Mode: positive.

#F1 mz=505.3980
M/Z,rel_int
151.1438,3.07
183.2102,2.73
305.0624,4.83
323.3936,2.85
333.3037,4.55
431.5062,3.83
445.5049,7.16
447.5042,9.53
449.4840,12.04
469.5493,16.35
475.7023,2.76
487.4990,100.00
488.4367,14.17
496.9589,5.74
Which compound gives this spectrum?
Ion formula probably C30H53N2O4+. A better scan would help confirm this. Much of the strong signal is not assigned to this ion. Elutes at 3028 s.

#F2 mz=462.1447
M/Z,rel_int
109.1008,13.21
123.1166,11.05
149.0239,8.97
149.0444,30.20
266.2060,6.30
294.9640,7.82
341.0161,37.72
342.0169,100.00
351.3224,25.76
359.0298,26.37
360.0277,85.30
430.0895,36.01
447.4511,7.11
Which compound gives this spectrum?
Fragments with one fitting formula: 123.1166 C9H15+, 109.1008 C8H13+. No formula scored well. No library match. Elutes at 3023 s.

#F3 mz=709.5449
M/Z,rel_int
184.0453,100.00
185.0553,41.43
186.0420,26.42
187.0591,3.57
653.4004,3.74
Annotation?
Ion formula probably C37H78N2O8P+. A better scan would help confirm this. Elutes at 3052 s.

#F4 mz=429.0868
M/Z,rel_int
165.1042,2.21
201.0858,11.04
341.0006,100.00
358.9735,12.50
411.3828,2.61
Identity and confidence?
Likely siloxane background ion. A better scan would help confirm this. Estimated probability 0.93. Elutes at 2953 s.

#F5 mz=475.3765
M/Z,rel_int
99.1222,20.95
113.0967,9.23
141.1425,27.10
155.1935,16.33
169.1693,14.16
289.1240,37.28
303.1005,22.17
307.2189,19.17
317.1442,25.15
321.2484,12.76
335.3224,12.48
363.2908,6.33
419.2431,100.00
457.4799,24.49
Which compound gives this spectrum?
Ion formula probably C30H51O4+. A better scan would help confirm this. Much of the strong signal is not assigned to this ion. Elutes at 3057 s.

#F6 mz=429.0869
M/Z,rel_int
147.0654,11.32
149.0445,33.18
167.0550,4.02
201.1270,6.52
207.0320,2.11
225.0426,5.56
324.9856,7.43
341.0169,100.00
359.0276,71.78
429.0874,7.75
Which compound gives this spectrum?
Likely siloxane background ion. Estimated probability 0.95. Elutes at 3080 s.

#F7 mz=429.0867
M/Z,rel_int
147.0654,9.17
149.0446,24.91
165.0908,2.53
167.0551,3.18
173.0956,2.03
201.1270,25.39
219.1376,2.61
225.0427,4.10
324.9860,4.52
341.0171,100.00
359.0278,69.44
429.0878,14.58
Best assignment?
Likely siloxane background ion. Estimated probability 0.95. Elutes at 3012 s.

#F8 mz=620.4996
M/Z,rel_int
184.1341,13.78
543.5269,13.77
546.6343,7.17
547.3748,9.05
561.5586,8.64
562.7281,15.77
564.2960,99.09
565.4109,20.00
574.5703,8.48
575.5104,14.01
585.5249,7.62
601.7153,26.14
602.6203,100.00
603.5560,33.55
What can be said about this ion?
Composition C34H71NO6P+; not identified further. A better scan would help confirm this. Much of the strong signal is not assigned to this ion. Elutes at 2922 s.

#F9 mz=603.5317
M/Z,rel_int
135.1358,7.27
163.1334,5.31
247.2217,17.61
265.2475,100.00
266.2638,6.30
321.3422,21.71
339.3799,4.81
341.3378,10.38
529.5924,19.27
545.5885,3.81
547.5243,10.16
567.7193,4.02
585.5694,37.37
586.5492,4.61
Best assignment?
Composition C39H71O4+; not identified further. A better scan would help confirm this. Elutes at 3069 s.

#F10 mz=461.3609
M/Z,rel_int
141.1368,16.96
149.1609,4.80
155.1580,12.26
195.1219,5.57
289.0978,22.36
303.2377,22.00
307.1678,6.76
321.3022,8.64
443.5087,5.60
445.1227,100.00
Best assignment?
Ion formula probably C29H49O4+. A better scan would help confirm this. Much of the strong signal is not assigned to this ion. Elutes at 3083 s.

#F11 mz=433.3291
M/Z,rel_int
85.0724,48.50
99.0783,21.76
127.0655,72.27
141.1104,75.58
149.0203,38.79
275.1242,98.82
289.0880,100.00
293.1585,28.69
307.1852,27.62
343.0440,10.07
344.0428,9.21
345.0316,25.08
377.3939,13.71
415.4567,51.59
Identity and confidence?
Composition C27H45O4+; not identified further. A better scan would help confirm this. Elutes at 2961 s.

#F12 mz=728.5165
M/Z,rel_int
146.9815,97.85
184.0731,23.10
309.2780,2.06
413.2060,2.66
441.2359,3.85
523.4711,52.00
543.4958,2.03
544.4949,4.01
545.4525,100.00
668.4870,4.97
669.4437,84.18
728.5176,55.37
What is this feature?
Ion C38H76NNaO8P+, likely [M+Na]+ of C38H76NO8P; structure open. Estimated probability 0.89. Elutes at 3052 s.
Fragment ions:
728.5176: precursor
669.4437: C35H67NaO8P+ loss of C3H9N
523.4711: C33H63O4+
146.9815: C2H5NaO4P+

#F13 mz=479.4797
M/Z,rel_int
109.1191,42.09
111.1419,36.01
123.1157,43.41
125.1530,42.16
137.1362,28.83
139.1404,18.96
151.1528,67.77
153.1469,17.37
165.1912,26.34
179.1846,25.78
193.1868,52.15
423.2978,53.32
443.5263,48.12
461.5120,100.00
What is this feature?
Ion formula probably C32H63O2+. A better scan would help confirm this. Much of the strong signal is not assigned to this ion. Elutes at 2975 s.

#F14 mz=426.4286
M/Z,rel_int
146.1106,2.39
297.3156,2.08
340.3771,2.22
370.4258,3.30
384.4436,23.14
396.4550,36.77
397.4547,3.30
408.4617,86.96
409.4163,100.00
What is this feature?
Composition C27H56NO2+; not identified further. A better scan would help confirm this. Much of the strong signal is not assigned to this ion. Elutes at 3030 s.

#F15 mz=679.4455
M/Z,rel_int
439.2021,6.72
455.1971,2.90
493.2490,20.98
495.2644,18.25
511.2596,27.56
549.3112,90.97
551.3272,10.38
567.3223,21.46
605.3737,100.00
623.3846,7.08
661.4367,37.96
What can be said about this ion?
Neutral losses: H2O to 661.4367. Tentative formulas, best first: C42H64O5P+ (100% of fragment height); C32H63N4O11+ (100% of fragment height). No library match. Elutes at 2973 s.

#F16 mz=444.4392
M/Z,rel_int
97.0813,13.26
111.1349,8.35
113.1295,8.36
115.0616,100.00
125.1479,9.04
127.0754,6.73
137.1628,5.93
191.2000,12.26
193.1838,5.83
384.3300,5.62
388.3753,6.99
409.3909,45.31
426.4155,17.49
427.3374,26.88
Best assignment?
Ion formula probably C27H58NO3+. Elutes at 2930 s.

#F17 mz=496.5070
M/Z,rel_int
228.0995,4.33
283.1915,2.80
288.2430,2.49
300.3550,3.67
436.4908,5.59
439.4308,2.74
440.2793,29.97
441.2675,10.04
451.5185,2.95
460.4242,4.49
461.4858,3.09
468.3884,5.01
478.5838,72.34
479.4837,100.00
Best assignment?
Ion formula probably C32H66NO2+. Elutes at 3002 s.

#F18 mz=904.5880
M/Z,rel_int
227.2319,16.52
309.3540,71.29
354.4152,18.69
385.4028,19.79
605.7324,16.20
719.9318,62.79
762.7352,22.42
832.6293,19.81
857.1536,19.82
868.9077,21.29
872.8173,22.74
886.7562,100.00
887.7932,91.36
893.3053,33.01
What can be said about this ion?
Ion formula probably C47H87NO13P+. Much of the strong signal is not assigned to this ion. Elutes at 2982 s.

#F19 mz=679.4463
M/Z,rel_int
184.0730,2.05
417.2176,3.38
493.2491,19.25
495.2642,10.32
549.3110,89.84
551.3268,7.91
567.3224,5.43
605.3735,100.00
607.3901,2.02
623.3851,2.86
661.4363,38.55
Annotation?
Neutral losses: H2O to 661.4363. Tentative formulas, best first: C42H64O5P+ (100% of fragment height); C32H63N4O11+ (100% of fragment height). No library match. Elutes at 3034 s.

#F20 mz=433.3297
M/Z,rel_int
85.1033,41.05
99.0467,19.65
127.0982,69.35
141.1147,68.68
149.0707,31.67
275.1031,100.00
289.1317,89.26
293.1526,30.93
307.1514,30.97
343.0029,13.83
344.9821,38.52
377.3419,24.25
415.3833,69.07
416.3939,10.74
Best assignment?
Ion formula probably C27H45O4+. A better scan would help confirm this. Much of the strong signal is not assigned to this ion. Elutes at 3032 s.

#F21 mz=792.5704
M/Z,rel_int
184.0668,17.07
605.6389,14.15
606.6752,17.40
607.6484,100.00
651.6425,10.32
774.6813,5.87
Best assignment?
Composition C42H83NO10P+; not identified further. A better scan would help confirm this. Much of the strong signal is not assigned to this ion. Elutes at 2965 s.

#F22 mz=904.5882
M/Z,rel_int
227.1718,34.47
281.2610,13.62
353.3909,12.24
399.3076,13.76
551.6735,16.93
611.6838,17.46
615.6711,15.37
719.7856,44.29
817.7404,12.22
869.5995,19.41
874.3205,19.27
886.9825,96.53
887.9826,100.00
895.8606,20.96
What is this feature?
Ion formula probably C47H87NO13P+. Much of the strong signal is not assigned to this ion. Elutes at 2923 s.

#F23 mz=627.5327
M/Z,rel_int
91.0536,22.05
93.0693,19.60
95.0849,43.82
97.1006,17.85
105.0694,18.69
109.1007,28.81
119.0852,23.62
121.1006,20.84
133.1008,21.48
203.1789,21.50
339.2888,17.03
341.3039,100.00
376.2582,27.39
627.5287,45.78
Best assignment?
Ion formula probably C41H71O4+. Estimated probability 0.82. Elutes at 3026 s.
Fragment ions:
627.5287: precursor
376.2582: C23H36O4+•
341.3039: C21H41O3+
339.2888: C21H39O3+
203.1789: C15H23+
133.1008: C10H13+
121.1006: C9H13+
119.0852: C9H11+
109.1007: C8H13+
105.0694: C8H9+
97.1006: C7H13+
95.0849: C7H11+
93.0693: C7H9+
91.0536: C7H7+

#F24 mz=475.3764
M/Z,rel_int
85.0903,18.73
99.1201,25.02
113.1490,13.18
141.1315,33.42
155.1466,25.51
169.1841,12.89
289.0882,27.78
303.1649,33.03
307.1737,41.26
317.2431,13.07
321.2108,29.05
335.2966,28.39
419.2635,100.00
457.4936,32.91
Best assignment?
Ion formula probably C30H51O4+. A better scan would help confirm this. Much of the strong signal is not assigned to this ion. Elutes at 2996 s.

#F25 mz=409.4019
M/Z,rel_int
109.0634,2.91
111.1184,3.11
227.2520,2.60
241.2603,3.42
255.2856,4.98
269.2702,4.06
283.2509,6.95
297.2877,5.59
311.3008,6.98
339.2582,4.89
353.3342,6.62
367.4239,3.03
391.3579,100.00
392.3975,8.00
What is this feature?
Composition C27H53O2+; not identified further. A better scan would help confirm this. Much of the strong signal is not assigned to this ion. Elutes at 3073 s.

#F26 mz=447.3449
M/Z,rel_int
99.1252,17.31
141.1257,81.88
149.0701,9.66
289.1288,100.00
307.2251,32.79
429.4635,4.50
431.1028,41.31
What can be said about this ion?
Ion formula probably C28H47O4+. Much of the strong signal is not assigned to this ion. Elutes at 3011 s.

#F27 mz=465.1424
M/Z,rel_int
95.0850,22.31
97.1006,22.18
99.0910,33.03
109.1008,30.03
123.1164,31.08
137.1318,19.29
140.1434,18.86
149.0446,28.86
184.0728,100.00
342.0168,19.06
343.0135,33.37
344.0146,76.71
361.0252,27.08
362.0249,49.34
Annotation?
Fragments with one fitting formula: 140.1434 C9H18N+, 137.1318 C10H17+, 123.1164 C9H15+, 109.1008 C8H13+, 99.0910 C5H11N2+, 97.1006 C7H13+, 95.0850 C7H11+. No formula scored well. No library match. Elutes at 3084 s.

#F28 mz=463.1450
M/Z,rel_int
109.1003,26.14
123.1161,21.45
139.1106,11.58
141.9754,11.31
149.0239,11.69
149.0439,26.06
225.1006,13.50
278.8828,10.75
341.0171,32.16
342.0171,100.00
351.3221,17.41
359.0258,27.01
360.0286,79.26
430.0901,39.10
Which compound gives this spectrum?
Fragments with one fitting formula: 123.1161 C9H15+, 109.1003 C8H13+. No formula scored well. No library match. Elutes at 2959 s.

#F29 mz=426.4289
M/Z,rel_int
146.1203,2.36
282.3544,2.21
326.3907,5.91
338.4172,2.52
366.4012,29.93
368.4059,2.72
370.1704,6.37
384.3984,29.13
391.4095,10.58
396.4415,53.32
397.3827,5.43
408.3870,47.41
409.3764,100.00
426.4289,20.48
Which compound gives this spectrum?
Composition C27H56NO2+; not identified further. A better scan would help confirm this. Much of the strong signal is not assigned to this ion. Elutes at 2968 s.

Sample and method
Sample origin: Homo sapiens
MS platform: LTQ Orbitrap Velos
Preparation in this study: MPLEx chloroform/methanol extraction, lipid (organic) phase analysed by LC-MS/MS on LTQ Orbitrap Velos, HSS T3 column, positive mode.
Time: 12 h
Method: lipidomics, positive mode, HSS T3 column, LTQ Orbitrap Velos
Material: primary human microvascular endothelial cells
Treatment: mock infection
Extract: MPLEx chloroform phase (lipids)
Data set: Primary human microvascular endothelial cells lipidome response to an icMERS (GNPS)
Tags: omics, lipidomics, MERS-CoV
